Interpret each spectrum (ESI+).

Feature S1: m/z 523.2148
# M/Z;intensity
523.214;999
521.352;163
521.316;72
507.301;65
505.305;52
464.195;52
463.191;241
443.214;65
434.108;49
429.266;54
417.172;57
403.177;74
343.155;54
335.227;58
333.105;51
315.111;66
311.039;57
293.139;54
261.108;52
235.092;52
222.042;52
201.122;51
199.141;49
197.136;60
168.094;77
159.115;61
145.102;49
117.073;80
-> Tentative composition C24H36NaO11+. This scan alone may not settle the call. Elutes at 261 s.

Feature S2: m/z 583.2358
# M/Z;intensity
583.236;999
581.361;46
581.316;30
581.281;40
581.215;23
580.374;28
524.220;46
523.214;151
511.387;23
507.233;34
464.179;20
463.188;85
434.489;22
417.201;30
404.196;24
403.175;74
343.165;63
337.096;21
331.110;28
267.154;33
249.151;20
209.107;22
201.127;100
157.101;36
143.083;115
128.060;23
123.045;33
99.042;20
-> Composition C26H40NaO13+; not identified further. This scan alone may not settle the call. Elutes at 262 s.

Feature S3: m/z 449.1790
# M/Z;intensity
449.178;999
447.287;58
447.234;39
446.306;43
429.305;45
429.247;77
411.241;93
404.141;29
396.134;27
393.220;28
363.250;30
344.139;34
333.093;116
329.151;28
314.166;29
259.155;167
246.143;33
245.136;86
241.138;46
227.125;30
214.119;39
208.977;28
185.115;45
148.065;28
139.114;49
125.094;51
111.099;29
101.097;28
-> Tentative composition C21H30NaO9+. This scan alone may not settle the call. Elutes at 262 s.

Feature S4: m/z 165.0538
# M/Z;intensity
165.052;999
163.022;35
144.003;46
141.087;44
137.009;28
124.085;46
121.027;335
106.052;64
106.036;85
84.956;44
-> Composition C9H9O3+; not identified further. This scan alone may not settle the call. Elutes at 268 s.

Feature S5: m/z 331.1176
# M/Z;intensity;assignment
295.227;22;
223.207;20;
166.058;62;
165.054;569;C9H9O3+
165.031;59;
150.061;94;
149.059;999;C9H9O2+
122.029;22;
121.027;226;C7H5O2+
105.032;56;
93.069;20;
-> Likely formula C18H18O6 ([M+H]+, ion C18H19O6+). Class: Benzene and substituted derivatives. This scan alone may not settle the call. Estimated probability 0.93. Elutes at 269 s.
Chance of each structure for C18H18O6 [M+H]+: O=C(OCCOCCOC(=O)c1ccc(O)cc1)c1ccccc1 (in silico): 15% | O=C(OCCOCCOC(=O)c1ccccc1O)c1ccccc1 (in silico): 6% | something else: 79%

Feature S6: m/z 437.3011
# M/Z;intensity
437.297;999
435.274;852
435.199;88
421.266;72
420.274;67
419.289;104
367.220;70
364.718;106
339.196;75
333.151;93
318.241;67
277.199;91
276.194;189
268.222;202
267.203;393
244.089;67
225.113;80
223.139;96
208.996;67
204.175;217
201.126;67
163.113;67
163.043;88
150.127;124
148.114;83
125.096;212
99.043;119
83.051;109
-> Precursor loses H2O to 419.289. Low-mass fragments fit 150.127 C10H16N+, 125.096 C8H13O+. Elutes at 270 s.

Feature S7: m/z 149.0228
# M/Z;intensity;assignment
149.022;649;C8H5O3+ (precursor)
121.028;113;C7H5O2+
105.073;52;
105.032;999;C7H5O+
95.050;37;
77.040;62;
-> Tentative composition C8H5O3+. This scan alone may not settle the call. Estimated probability 0.81. Elutes at 273 s.

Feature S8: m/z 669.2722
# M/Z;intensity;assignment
669.273;999;C30H46NaO15+ (precursor)
667.394;20;
667.339;24;
610.257;48;
609.254;156;
549.228;134;C26H38NaO11+
490.228;47;
489.208;36;C24H34NaO9+
429.182;44;
369.167;25;C20H26NaO5+
354.201;20;
354.103;34;
353.224;27;C27H29+
353.195;77;C19H29O6+
353.099;77;
338.103;66;
337.104;106;
228.149;18;
227.143;81;
185.130;37;
179.061;18;
169.100;59;C13H13+
143.089;29;
141.071;28;
129.071;18;
128.061;19;C10H8+•
97.104;18;
95.046;32;C4H8NaO+
-> Tentative composition C30H46NaO15+. Estimated probability 0.69. Elutes at 275 s.

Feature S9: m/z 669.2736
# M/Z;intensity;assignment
669.273;999;C30H46NaO15+ (precursor)
667.410;22;
667.338;26;
667.286;21;
666.317;19;
611.266;22;
610.252;62;
610.211;19;
609.247;197;C28H42NaO13+
550.238;25;C28H38O11+•
549.228;71;C26H38NaO11+
489.208;37;C24H34NaO9+
429.189;27;
369.163;27;
355.101;19;
353.099;98;C20H17O6+
347.188;25;
338.111;36;
337.100;91;
247.140;22;
228.148;27;C14H21NaO+•
227.141;81;C16H19O+
185.130;26;
170.101;27;
169.099;46;
147.079;24;C10H11O+
141.073;19;
117.069;19;C9H9+
-> Tentative composition C30H46NaO15+. Estimated probability 0.69. Elutes at 276 s.

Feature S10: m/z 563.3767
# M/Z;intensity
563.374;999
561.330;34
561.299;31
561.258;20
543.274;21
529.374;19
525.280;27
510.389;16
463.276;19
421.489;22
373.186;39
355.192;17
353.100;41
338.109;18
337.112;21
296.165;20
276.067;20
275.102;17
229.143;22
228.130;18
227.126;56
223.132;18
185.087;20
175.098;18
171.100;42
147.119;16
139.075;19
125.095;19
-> Composition C27H56NaO10+; not identified further. This ion alone may not settle the call. Elutes at 276 s.

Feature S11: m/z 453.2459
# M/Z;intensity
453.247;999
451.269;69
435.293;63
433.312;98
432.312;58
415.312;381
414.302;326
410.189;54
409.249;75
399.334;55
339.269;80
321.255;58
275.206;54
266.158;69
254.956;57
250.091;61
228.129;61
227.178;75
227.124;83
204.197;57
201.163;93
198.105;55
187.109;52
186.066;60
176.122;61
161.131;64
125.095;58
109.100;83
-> Low-mass fragments fit 161.131 C12H17+, 125.095 C8H13O+, 109.100 C8H13+. Elutes at 277 s.

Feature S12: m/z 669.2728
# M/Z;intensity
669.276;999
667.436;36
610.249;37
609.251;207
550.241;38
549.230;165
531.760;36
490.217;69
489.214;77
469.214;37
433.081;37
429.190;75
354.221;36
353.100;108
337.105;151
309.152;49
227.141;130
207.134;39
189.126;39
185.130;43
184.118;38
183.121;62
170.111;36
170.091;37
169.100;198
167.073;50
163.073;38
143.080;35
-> Precursor loses C2H4O2 to 609.251. Low-mass fragments fit 169.100 C13H13+. Elutes at 277 s.

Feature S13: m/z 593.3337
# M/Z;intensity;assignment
593.336;326;C33H45N4O6+ (precursor)
591.361;85;
591.319;130;
591.280;82;
573.320;74;
556.437;53;
555.353;73;
470.275;54;
466.239;66;
353.103;56;
345.178;117;C19H25N2O4+
344.168;67;
343.168;91;C24H23O2+
337.104;148;C18H15N3O4+•
335.201;56;
317.977;57;
305.179;113;
304.175;126;
303.172;819;C22H23O+
269.133;53;
227.131;60;
187.111;56;C13H15O+
181.104;225;
180.102;999;C10H14NO2+
177.115;56;
143.083;89;
124.078;143;
121.084;85;
-> Likely formula C33H44N4O6 ([M+H]+, ion C33H45N4O6+). Class: Tetrapyrroles and derivatives. Estimated probability 0.89. Elutes at 278 s.
Chance of each structure for C33H44N4O6 [M+H]+: Urobilinogen, CCC1=C(C)C(Cc2[nH]c(Cc3[nH]c(CC4NC(=O)C(C)=C4CC)c(C)c3CCC(=O)O)c(CCC(=O)O)c2C)NC1=O: 47% | CCC1=C(C)C(Cc2[nH]c(Cc3[nH]c(CC4NC(=O)C(CC)=C4C)c(C)c3CCC(=O)O)c(CCC(=O)O)c2C)NC1=O: 3% | something else: 50%

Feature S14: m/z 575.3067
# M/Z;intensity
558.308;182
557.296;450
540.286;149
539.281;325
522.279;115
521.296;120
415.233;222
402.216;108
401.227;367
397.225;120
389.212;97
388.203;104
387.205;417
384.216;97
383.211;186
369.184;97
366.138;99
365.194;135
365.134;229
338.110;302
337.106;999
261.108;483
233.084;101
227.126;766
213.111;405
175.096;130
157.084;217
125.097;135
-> Tentative composition C28H47O12+. This scan alone may not settle the call. Elutes at 284 s.

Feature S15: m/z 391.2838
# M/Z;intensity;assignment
391.284;305;C24H39O4+ (precursor)
375.279;35;
374.280;231;C24H38O3+•
373.273;999;C24H37O3+
356.265;117;
355.262;746;C24H35O2+
338.248;43;
337.251;180;C24H33O+
328.277;79;
327.268;377;
319.241;49;C24H31+
310.262;46;
309.257;153;
297.223;37;
247.170;41;
227.182;31;
215.178;111;C16H23+
201.165;33;
199.150;66;
185.133;67;
175.148;37;
161.133;96;
159.118;54;
147.115;85;C11H15+
145.099;82;
135.116;58;C10H15+
133.099;51;
119.084;46;
-> [M+H]+ of C24H38O4; best candidate, uncertain: 12-Ketolithocholic acid, CC(CCC(=O)O)C1CCC2C3CCC4CC(O)CCC4(C)C3CC(=O)C12C. Class: Steroids and steroid derivatives. Estimated probability 0.59. Elutes at 284 s.
Chance of each structure for C24H38O4 [M+H]+: 12-Ketolithocholic acid, CC(CCC(=O)O)C1CCC2C3CCC4CC(O)CCC4(C)C3CC(=O)C12C: 59% | CC(CCC(=O)O)C1CCC2C3CCC4CCCCC4(C)C3C(=O)C(O)C12C: 7% | 3beta-Hydroxy-11-oxo-5beta-cholan-24-oic Acid, CC(CCC(=O)O)C1CCC2C3CCC4CC(O)CCC4(C)C3C(=O)CC12C: 4% | 3a,7k-chenodeoxy-cholic-acid, CC(CCC(=O)O)C1CCC2C3C(=O)CC4CC(O)CCC4(C)C3CCC12C: 4% | 7beta-Hydroxy-12-oxo-5beta-cholan-24-oic Acid, CC(CCC(=O)O)C1CCC2C3C(O)CC4CCCCC4(C)C3CC(=O)C12C: 4% | something else: 22%

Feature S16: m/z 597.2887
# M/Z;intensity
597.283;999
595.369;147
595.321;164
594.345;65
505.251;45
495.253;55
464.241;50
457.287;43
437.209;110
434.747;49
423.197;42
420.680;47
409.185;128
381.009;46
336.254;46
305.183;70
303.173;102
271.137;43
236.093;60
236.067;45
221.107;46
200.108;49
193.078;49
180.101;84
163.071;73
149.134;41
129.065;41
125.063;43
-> Tentative composition C28H46NaO12+. This ion alone may not settle the call. Elutes at 285 s.

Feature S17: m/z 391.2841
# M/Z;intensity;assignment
391.283;368;C24H39O4+ (precursor)
375.285;33;
374.276;159;
373.272;999;C24H37O3+
357.267;33;
356.262;159;
355.261;557;C24H35O2+
338.253;42;
337.251;205;C24H33O+
328.274;68;
327.267;264;C23H35O+
310.262;34;
309.255;94;C23H33+
245.152;44;C16H21O2+
229.156;32;
215.179;57;
213.165;72;
201.162;68;C15H21+
199.146;78;
175.146;33;
173.132;40;
161.132;49;C12H17+
149.131;50;
147.116;79;C11H15+
145.100;44;C11H13+
133.100;33;
121.099;51;
107.084;40;
-> [M+H]+ of C24H38O4; a weak lead is 12-Ketolithocholic acid, CC(CCC(=O)O)C1CCC2C3CCC4CC(O)CCC4(C)C3CC(=O)C12C or something close to it. Class: Steroids and steroid derivatives. Estimated probability 0.53. Elutes at 286 s.
Chance of each structure for C24H38O4 [M+H]+: 12-Ketolithocholic acid, CC(CCC(=O)O)C1CCC2C3CCC4CC(O)CCC4(C)C3CC(=O)C12C: 12% | 3beta-Hydroxy-11-oxo-5beta-cholan-24-oic Acid, CC(CCC(=O)O)C1CCC2C3CCC4CC(O)CCC4(C)C3C(=O)CC12C: 8% | CC(CCC(=O)O)C1CCC2C3CCC4CCCCC4(C)C3C(=O)C(O)C12C: 4% | 3a,7k-chenodeoxy-cholic-acid, CC(CCC(=O)O)C1CCC2C3C(=O)CC4CC(O)CCC4(C)C3CCC12C: 4% | something else: 72%

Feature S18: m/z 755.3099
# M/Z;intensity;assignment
755.310;999;C34H52NaO17+ (precursor)
753.459;43;
697.293;51;
696.285;78;
695.289;366;C34H47O15+
636.266;44;
635.270;168;
576.264;45;
575.247;61;
455.202;66;C24H32NaO7+
395.177;62;C31H23+
373.205;31;C15H33O10+
365.130;155;C29H17+
335.169;37;C15H27O8+
313.173;51;
282.171;33;
253.155;46;C16H22NaO+
245.141;38;
199.107;43;C12H16NaO+
195.115;42;C15H15+
193.097;56;
180.099;37;
167.083;63;
153.091;30;C9H13O2+
149.086;30;
145.071;30;
122.066;30;
115.055;31;C9H7+
-> Tentative composition C34H52NaO17+. This scan alone may not settle the call. Estimated probability 0.84. Elutes at 286 s.

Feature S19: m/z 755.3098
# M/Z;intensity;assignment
755.308;999;C34H52NaO17+ (precursor)
753.406;39;
753.351;31;
696.296;83;C34H48O15+•
695.285;200;C32H48NaO15+
639.315;24;
636.275;46;C32H44O13+•
635.261;93;
576.259;30;
575.300;24;C26H48NaO12+
575.241;56;
515.225;73;
494.239;27;
425.255;26;
385.180;33;C17H30NaO8+
366.141;29;C20H23NaO5+•
365.133;43;C20H22NaO5+
313.178;47;C20H25O3+
255.141;25;
253.160;64;
196.122;33;
195.113;35;
185.096;32;
178.077;32;C14H10+•
167.082;33;
153.070;29;
131.086;24;C10H11+
105.074;29;
-> Tentative composition C34H52NaO17+. This scan alone may not settle the call. Estimated probability 0.85. Elutes at 287 s.

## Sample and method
Species: Homo sapiens
Acquired on: maXis
Sample metadata: material: feces
Project: Danone fermentation study
